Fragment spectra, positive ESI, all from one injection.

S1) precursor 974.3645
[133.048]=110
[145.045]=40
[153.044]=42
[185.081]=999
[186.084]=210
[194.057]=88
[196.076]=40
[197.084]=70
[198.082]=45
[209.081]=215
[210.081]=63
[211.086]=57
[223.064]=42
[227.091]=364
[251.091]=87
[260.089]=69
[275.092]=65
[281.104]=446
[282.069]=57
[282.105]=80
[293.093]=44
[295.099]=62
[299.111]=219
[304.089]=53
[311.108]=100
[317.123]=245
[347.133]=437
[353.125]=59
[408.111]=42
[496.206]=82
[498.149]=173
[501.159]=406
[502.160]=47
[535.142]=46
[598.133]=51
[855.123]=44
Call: Ion formula probably C40H64NO26+. (p = 0.51). Observed at 2.2 min.
Peak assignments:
185.081 C9H13O4+
209.081 C11H13O4+
227.091 C11H15O5+
251.091 C13H15O5+
275.092 C15H15O5+
281.104 C14H17O6+
299.111 C14H19O7+
304.089 C8H18NO11+
311.108 C22H15O2+
317.123 C14H21O8+
347.133 C15H23O9+
353.125 C17H21O8+
496.206 C38H26N+
498.149 C36H20NO2+
501.159 C22H29O13+
598.133 C14H32NO24+

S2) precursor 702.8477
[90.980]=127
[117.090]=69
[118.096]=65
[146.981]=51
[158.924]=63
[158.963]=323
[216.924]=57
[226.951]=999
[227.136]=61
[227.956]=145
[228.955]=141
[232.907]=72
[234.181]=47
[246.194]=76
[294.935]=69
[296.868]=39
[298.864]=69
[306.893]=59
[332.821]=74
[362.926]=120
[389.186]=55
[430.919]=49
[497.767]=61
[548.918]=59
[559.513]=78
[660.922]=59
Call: Probably not a sample metabolite as such: salt cluster ion, C7H9N2O21Na9K+. (p = 0.57). Observed at 10.0 min.

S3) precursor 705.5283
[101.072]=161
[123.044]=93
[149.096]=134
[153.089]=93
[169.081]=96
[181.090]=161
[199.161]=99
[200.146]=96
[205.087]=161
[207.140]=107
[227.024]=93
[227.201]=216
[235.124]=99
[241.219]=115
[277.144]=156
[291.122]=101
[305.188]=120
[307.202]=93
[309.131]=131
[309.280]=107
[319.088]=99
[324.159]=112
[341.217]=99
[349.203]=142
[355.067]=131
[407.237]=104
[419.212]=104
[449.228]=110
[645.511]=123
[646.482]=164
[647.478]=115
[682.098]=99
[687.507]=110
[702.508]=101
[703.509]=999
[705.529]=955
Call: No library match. No confident formula. Neutral losses: C2H4O2 to 645.511. Low-mass fragments fit 101.072 C4H9N2O+. Observed at 9.4 min.

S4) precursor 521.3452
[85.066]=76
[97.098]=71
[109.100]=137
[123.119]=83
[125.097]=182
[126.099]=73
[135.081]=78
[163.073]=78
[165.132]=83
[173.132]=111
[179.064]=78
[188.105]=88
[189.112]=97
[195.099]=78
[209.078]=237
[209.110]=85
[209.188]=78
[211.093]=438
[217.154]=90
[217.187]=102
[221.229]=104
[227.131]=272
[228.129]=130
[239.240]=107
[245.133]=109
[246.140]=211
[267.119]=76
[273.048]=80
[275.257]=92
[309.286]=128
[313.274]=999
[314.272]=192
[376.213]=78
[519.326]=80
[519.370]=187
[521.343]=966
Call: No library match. No confident formula. Low-mass fragments fit 135.081 C9H11O+, 125.097 C8H13O+. Observed at 7.6 min.

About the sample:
Organism or sample type: Homo sapiens
Instrument: maXis
Clinical group: transplant recipients, chronic illness
Treatment: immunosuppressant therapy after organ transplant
Time: lab visit
Side: Right
Extract: methanol 100%
Material: face skin swab
Method: reverse phase C18, ESI positive, maXis Impact HD
Dataset: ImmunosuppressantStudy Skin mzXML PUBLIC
